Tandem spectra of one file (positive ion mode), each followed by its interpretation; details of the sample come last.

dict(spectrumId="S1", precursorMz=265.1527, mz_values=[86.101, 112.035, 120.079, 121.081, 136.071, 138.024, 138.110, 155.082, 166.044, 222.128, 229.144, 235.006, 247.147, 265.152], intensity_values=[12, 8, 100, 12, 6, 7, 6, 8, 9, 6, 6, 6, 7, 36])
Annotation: C14H21N2O3+; most likely C14H20N2O3 as [M+H]+. No structure assigned. Class: Carboxylic acids and derivatives. RT = 128 s.
Peak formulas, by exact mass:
m/z 265.152 precursor
m/z 120.079 C8H10N+

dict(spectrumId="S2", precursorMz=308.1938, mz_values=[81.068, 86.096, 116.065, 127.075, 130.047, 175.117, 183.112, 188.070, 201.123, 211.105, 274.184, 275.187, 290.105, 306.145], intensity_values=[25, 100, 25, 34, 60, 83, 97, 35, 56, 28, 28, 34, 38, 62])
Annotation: Tentative composition C16H26N3O3+. A better scan would help confirm this. RT = 129 s

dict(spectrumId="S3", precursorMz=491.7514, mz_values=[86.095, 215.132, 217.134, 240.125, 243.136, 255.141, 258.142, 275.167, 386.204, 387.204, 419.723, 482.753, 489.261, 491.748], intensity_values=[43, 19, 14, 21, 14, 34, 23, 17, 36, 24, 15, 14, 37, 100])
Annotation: Fragments with one fitting formula: 86.095 C5H12N+. Often a marker: 86.095 (leucine or isoleucine immonium); isomers are possible. No confident formula. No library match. RT = 131 s

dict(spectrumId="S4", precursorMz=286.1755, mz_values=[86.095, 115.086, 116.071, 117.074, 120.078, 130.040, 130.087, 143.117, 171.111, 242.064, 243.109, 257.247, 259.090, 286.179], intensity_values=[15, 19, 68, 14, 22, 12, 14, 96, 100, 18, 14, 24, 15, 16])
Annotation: C13H24N3O4+; most likely C13H23N3O4 as [M+H]+. No structure assigned. A better scan would help confirm this. RT = 131 s.
Candidates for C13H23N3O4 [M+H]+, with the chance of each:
Ile-Gly-Pro, CCC(C)C(N)C(=O)NCC(=O)N1CCCC1C(=O)O (6%)
CC(C)CC(N)C(=O)NCC(=O)N1CCCC1C(=O)O (4%)
other (90%)
Peak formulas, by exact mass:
m/z 171.111 C8H15N2O2+
m/z 143.117 C7H15N2O+
m/z 130.087 C6H12NO2+
m/z 130.040 C7H4N3+
m/z 116.071 C5H10NO2+
m/z 115.086 C5H11N2O+
m/z 86.095 C5H12N+

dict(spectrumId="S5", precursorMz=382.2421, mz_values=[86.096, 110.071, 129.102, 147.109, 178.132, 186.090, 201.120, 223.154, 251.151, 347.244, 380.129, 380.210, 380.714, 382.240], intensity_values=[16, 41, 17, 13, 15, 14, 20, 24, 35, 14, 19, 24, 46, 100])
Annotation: C18H32N5O4+; most likely C18H31N5O4 as [M+H]+. No structure assigned. A better scan would help confirm this. RT = 131 s.
Candidates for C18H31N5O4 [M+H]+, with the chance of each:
CC(C)CC(NC(=O)C(CC(C)C)NC(=O)C(N)Cc1cnc[nH]1)C(=O)O (11%)
CCC(C)C(NC(=O)C(CC(C)C)NC(=O)C(N)Cc1cnc[nH]1)C(=O)O (6%)
CCC(C)C(NC(=O)C(NC(=O)C(N)Cc1cnc[nH]1)C(C)CC)C(=O)O (6%)
CCC(C)C(NC(=O)C(N)Cc1cnc[nH]1)C(=O)NC(CC(C)C)C(=O)O (4%)
other (73%)
Peak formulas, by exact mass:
m/z 382.240 precursor
m/z 223.154 C11H19N4O+
m/z 186.090 C12H12NO+
m/z 178.132 C10H16N3+
m/z 129.102 C6H13N2O+
m/z 110.071 C5H8N3+
m/z 86.096 C5H12N+

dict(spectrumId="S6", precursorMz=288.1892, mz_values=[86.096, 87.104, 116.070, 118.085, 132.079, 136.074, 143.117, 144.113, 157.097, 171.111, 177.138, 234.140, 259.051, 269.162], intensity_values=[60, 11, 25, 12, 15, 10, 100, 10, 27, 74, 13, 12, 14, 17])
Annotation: C13H26N3O4+; most likely C13H25N3O4 as [M+H]+. No structure assigned. A better scan would help confirm this. RT = 132 s.
Candidates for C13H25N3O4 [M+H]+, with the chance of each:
Ile-Gly-Val, CCC(C)C(N)C(=O)NCC(=O)NC(C(=O)O)C(C)C (10%)
Gly-Ile-Val, CCC(C)C(NC(=O)CN)C(=O)NC(C(=O)O)C(C)C (6%)
Gly-Leu-Val, CC(C)CC(NC(=O)CN)C(=O)NC(C(=O)O)C(C)C (4%)
Leu-Gly-Val, CC(C)CC(N)C(=O)NCC(=O)NC(C(=O)O)C(C)C (4%)
other (76%)
Peak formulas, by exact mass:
m/z 177.138 C11H17N2+
m/z 171.111 C8H15N2O2+
m/z 157.097 C7H13N2O2+
m/z 144.113 C6H14N3O+
m/z 143.117 C7H15N2O+
m/z 136.074 C8H10NO+
m/z 132.079 C9H10N+
m/z 118.085 C5H12NO2+
m/z 116.070 C5H10NO2+
m/z 86.096 C5H12N+

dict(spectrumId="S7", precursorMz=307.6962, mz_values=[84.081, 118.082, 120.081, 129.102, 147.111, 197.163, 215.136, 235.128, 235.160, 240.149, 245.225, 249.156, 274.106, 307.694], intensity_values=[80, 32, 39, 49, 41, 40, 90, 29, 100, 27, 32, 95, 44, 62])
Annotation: Fragments with one fitting formula: 84.081 C5H10N+. Often a marker: 84.081 (lysine or pipecolate immonium); isomers are possible. No confident formula. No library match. RT = 134 s

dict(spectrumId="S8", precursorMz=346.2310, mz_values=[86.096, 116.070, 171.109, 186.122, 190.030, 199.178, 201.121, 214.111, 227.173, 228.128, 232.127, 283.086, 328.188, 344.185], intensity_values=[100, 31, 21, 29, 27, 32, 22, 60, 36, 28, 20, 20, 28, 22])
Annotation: Ion formula C16H32N3O5+; adduct and structure open. A better scan would help confirm this. RT = 134 s

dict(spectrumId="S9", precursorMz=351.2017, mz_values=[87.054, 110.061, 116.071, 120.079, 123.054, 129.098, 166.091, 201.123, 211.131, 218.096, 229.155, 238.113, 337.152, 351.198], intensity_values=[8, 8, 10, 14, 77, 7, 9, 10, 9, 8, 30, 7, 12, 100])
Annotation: C17H27N4O4+; most likely C17H26N4O4 as [M+H]+. No structure assigned. Class: Carboxylic acids and derivatives. A better scan would help confirm this. RT = 135 s.
Peak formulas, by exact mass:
m/z 351.198 precursor
m/z 218.096 C16H12N+
m/z 211.131 C12H19O3+
m/z 201.123 C9H17N2O3+
m/z 123.054 C6H7N2O+
m/z 120.079 C8H10N+
m/z 116.071 C5H10NO2+
m/z 87.054 C3H7N2O+

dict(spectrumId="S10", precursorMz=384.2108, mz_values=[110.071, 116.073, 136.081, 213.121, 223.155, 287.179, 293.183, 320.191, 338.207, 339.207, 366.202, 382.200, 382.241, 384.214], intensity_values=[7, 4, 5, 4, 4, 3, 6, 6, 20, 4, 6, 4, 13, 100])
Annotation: Precursor loses H2O to 366.202, CH2O2 to 338.207, CH2O2 + H2O to 320.191. No confident formula. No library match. RT = 135 s

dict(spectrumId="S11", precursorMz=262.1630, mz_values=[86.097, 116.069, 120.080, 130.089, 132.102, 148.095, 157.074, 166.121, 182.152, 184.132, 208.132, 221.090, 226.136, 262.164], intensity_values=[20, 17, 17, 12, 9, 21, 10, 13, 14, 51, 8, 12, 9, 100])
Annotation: C12H24NO5+; most likely C12H23NO5 as [M+H]+. No structure assigned. A better scan would help confirm this. RT = 137 s.
Peak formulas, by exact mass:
m/z 262.164 precursor
m/z 208.132 C12H18NO2+ loss of 3 H2O
m/z 184.132 C10H18NO2+ loss of C2H6O3
m/z 182.152 C11H20NO+ loss of CH4O4
m/z 166.121 C10H16NO+ loss of C2H8O4
m/z 148.095 C6H14NO3+
m/z 132.102 C6H14NO2+
m/z 120.080 C8H10N+
m/z 116.069 C5H10NO2+
m/z 86.097 C5H12N+

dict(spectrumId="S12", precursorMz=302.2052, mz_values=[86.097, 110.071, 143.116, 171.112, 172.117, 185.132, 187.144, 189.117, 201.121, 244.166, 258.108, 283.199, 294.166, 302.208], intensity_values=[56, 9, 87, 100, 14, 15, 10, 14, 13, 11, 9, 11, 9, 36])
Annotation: C14H28N3O4+; most likely C14H27N3O4 as [M+H]+. No structure assigned. A better scan would help confirm this. RT = 138 s.
Candidates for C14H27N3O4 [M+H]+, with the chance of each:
Ala-Leu-Val, CC(C)CC(NC(=O)C(C)N)C(=O)NC(C(=O)O)C(C)C (16%)
Ala-Ile-Val, CCC(C)C(NC(=O)C(C)N)C(=O)NC(C(=O)O)C(C)C (8%)
Ala-Val-Leu, CC(C)CC(NC(=O)C(NC(=O)C(C)N)C(C)C)C(=O)O (3%)
other (73%)
Peak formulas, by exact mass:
m/z 244.166 C11H22N3O3+ loss of C3H6O
m/z 201.121 C9H17N2O3+
m/z 187.144 C9H19N2O2+
m/z 171.112 C8H15N2O2+
m/z 143.116 C7H15N2O+
m/z 110.071 C5H8N3+
m/z 86.097 C5H12N+

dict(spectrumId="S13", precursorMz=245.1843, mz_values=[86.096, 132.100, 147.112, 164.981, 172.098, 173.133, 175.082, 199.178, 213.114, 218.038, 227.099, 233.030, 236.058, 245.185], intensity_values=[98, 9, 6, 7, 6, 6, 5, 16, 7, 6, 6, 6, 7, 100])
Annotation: C12H25N2O3+; most likely C12H24N2O3 as [M+H]+. No structure assigned. Class: Carboxylic acids and derivatives. RT = 140 s.
Candidates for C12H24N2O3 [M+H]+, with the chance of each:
H-Leu-Ile-OH, CCC(C)C(NC(=O)C(N)CC(C)C)C(=O)O (6%)
Leucylleucine, CC(C)CC(N)C(=O)NC(CC(C)C)C(=O)O (4%)
other (90%)
Peak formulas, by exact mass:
m/z 245.185 precursor
m/z 199.178 C11H23N2O+ loss of CH2O2
m/z 147.112 C6H15N2O2+ loss of C6H10O
m/z 132.100 C6H14NO2+
m/z 86.096 C5H12N+

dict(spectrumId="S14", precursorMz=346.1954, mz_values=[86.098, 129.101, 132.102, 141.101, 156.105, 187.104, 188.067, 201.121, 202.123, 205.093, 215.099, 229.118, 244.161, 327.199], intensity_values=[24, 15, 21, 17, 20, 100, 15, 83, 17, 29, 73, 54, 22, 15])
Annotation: Fragments with one fitting formula: 86.098 C5H12N+. Often a marker: 86.098 (leucine or isoleucine immonium); isomers are possible. No confident formula. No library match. RT = 140 s

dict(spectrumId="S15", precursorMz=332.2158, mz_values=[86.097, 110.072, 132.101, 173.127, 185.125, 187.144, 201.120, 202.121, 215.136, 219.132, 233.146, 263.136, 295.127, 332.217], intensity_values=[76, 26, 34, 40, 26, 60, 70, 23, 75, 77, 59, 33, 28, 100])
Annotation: C15H30N3O5+; most likely C15H29N3O5 as [M+H]+. No structure assigned. A better scan would help confirm this. RT = 141 s.
Candidates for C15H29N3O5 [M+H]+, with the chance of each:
Thr-Val-Leu, CC(C)CC(NC(=O)C(NC(=O)C(N)C(C)O)C(C)C)C(=O)O (11%)
Thr-Val-Ile, CCC(C)C(NC(=O)C(NC(=O)C(N)C(C)O)C(C)C)C(=O)O (6%)
other (83%)
Peak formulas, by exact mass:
m/z 332.217 precursor
m/z 233.146 C10H21N2O4+ loss of C5H9NO
m/z 219.132 C9H19N2O4+
m/z 215.136 C10H19N2O3+
m/z 201.120 C9H17N2O3+
m/z 187.144 C9H19N2O2+
m/z 173.127 C8H17N2O2+
m/z 132.101 C6H14NO2+
m/z 86.097 C5H12N+

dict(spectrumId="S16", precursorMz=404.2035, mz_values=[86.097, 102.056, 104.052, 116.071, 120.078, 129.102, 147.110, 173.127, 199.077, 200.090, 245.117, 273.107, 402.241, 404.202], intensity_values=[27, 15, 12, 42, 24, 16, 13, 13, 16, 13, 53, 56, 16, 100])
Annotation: Fragments with one fitting formula: 147.110 C6H15N2O2+, 116.071 C5H10NO2+, 102.056 C4H8NO2+, 86.097 C5H12N+. Often a marker: 86.097 (leucine or isoleucine immonium); isomers are possible. No confident formula. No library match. RT = 142 s

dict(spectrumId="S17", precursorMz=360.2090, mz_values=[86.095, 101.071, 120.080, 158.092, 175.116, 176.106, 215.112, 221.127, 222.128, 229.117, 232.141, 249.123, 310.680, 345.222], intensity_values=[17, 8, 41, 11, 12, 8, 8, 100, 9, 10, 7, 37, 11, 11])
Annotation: C16H30N3O6+; most likely C16H29N3O6 as [M+H]+. No structure assigned. A better scan would help confirm this. RT = 142 s.
Peak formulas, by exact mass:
m/z 249.123 C13H17N2O3+
m/z 229.117 C10H17N2O4+
m/z 176.106 C11H14NO+
m/z 158.092 C6H12N3O2+
m/z 120.080 C8H10N+
m/z 101.071 C4H9N2O+
m/z 86.095 C5H12N+

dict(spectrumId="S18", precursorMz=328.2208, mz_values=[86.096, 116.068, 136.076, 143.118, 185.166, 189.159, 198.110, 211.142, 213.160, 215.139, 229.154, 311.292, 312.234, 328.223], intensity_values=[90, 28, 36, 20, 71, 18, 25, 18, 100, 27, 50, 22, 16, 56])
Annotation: Tentative composition C16H30N3O4+. RT = 143 s.
Candidates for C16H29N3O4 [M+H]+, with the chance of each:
Val-Ile-Pro, CCC(C)C(NC(=O)C(N)C(C)C)C(=O)N1CCCC1C(=O)O (14%)
Ile-Val-Pro, CCC(C)C(N)C(=O)NC(C(=O)N1CCCC1C(=O)O)C(C)C (14%)
Leu-Val-Pro, CC(C)CC(N)C(=O)NC(C(=O)N1CCCC1C(=O)O)C(C)C (13%)
Val-Leu-Pro, CC(C)CC(NC(=O)C(N)C(C)C)C(=O)N1CCCC1C(=O)O (11%)
other (48%)
Peak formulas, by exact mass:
m/z 328.223 precursor
m/z 229.154 C11H21N2O3+ loss of C5H9NO
m/z 215.139 C10H19N2O3+
m/z 213.160 C11H21N2O2+
m/z 211.142 C11H19N2O2+
m/z 198.110 C10H16NO3+
m/z 189.159 C9H21N2O2+
m/z 143.118 C7H15N2O+
m/z 136.076 C8H10NO+
m/z 116.068 C5H10NO2+
m/z 86.096 C5H12N+

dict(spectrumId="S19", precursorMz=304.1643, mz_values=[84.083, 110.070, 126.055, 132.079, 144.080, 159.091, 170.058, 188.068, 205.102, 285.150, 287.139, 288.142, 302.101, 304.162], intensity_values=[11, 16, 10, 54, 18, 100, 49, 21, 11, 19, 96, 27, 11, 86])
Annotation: Tentatively tryptophylvaline, CC(C)C(NC(=O)C(N)Cc1c[nH]c2ccccc12)C(=O)O or a related isomer (C16H21N3O3, [M+H]+). Class: Carboxylic acids and derivatives. RT = 143 s.
Candidates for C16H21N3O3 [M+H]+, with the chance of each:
tryptophylvaline, CC(C)C(NC(=O)C(N)Cc1c[nH]c2ccccc12)C(=O)O (52%)
Val-trp, CC(C)C(N)C(=O)NC(Cc1c[nH]c2ccccc12)C(=O)O (11%)
other (37%)
Peak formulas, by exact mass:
m/z 304.162 precursor
m/z 287.139 C16H19N2O3+ loss of NH3
m/z 188.068 C11H10NO2+
m/z 170.058 C11H8NO+
m/z 159.091 C10H11N2+
m/z 144.080 C10H10N+
m/z 132.079 C9H10N+
m/z 126.055 C6H8NO2+
m/z 110.070 C5H8N3+

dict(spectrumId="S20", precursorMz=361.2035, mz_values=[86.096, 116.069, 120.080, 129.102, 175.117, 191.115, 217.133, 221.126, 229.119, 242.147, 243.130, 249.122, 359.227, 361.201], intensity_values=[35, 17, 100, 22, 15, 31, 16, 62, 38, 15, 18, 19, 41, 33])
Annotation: Tentative composition C15H29N4O6+. Another ion of the same compound would help confirm this. RT = 146 s.
Peak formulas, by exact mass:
m/z 249.122 C13H17N2O3+
m/z 242.147 C11H20N3O3+
m/z 221.126 C12H17N2O2+
m/z 217.133 C13H17N2O+
m/z 175.117 C6H15N4O2+
m/z 129.102 C6H13N2O+
m/z 120.080 C8H10N+
m/z 116.069 C5H10NO2+
m/z 86.096 C5H12N+

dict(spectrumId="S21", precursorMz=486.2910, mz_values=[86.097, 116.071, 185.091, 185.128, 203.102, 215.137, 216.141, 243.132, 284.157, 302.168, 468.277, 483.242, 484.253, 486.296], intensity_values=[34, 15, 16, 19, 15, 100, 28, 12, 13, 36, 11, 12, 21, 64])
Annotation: Precursor loses H2O to 468.277. Fragments with one fitting formula: 116.071 C5H10NO2+, 86.097 C5H12N+. Often a marker: 86.097 (leucine or isoleucine immonium); isomers are possible. No confident formula. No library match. RT = 146 s

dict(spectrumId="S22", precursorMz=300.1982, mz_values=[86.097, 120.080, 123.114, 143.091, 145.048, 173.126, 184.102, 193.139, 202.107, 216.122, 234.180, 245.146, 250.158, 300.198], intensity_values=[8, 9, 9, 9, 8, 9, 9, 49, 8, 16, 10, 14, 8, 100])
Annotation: Fragments with one fitting formula: 86.097 C5H12N+. Often a marker: 86.097 (leucine or isoleucine immonium); isomers are possible. No confident formula. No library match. RT = 147 s

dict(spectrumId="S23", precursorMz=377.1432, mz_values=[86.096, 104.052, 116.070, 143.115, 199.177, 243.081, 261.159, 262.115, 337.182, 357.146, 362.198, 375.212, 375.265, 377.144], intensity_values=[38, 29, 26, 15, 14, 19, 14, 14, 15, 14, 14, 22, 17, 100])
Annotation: Tentative composition C17H21N4O6+. A better scan would help confirm this. RT = 147 s

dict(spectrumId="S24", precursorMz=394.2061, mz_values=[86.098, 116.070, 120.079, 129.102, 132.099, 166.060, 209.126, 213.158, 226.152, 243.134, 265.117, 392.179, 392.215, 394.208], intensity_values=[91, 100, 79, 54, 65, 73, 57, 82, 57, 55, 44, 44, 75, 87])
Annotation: Tentative composition C18H28N5O5+. A better scan would help confirm this. RT = 147 s.
Peak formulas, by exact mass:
m/z 394.208 precursor
m/z 265.117 C13H17N2O4+
m/z 213.158 C11H21N2O2+
m/z 209.126 C11H17N2O2+
m/z 166.060 C7H8N3O2+
m/z 129.102 C6H13N2O+
m/z 120.079 C8H10N+
m/z 116.070 C5H10NO2+
m/z 86.098 C5H12N+

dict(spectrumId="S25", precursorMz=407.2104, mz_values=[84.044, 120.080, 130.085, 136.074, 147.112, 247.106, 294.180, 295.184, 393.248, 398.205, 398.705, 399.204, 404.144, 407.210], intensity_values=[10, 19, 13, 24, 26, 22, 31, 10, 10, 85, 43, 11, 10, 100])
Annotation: Fragments with one fitting formula: 84.044 C4H6NO+. No confident formula. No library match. RT = 147 s

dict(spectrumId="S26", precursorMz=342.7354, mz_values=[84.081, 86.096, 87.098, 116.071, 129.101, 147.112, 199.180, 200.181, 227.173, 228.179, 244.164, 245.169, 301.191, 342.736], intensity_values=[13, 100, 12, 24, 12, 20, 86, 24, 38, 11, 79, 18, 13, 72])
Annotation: Fragments with one fitting formula: 116.071 C5H10NO2+, 86.096 C5H12N+, 84.081 C5H10N+. Often a marker: 86.096 (leucine or isoleucine immonium); isomers are possible. No confident formula. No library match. RT = 148 s

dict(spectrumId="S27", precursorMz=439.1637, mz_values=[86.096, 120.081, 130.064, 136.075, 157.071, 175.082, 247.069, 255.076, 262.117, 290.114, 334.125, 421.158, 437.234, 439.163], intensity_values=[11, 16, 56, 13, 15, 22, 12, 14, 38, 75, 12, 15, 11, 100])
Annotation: Tentative composition C19H27N4O6S+. A better scan would help confirm this. RT = 148 s.
Peak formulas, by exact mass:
m/z 439.163 precursor
m/z 334.125 C17H20NO6+
m/z 175.082 C5H11N4O3+
m/z 157.071 C5H9N4O2+
m/z 136.075 C8H10NO+
m/z 130.064 C9H8N+
m/z 120.081 C8H10N+
m/z 86.096 C5H12N+

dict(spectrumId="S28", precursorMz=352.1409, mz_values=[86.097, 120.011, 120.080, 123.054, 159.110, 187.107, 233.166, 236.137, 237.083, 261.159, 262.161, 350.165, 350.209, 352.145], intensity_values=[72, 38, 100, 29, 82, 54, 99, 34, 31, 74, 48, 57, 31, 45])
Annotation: Tentative composition C14H26NO7S+. A better scan would help confirm this. RT = 149 s

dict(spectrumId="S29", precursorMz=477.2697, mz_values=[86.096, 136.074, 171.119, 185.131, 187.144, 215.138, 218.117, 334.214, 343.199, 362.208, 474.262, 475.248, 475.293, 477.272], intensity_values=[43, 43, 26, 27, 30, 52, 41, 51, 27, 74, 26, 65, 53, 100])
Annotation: C24H37N4O6+; most likely C24H36N4O6 as [M+H]+. No structure assigned. A better scan would help confirm this. RT = 149 s.
Peak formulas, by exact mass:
m/z 477.272 precursor
m/z 334.214 C23H28NO+
m/z 218.117 C13H16NO2+
m/z 215.138 C10H19N2O3+
m/z 187.144 C9H19N2O2+
m/z 185.131 C14H17+
m/z 136.074 C8H10NO+
m/z 86.096 C5H12N+

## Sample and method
Organism: Mus musculus
Instrument: maXis
Preparation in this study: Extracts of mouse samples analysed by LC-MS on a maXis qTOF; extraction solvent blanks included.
Model: MUP-uPA
Genotype: wild type
Title: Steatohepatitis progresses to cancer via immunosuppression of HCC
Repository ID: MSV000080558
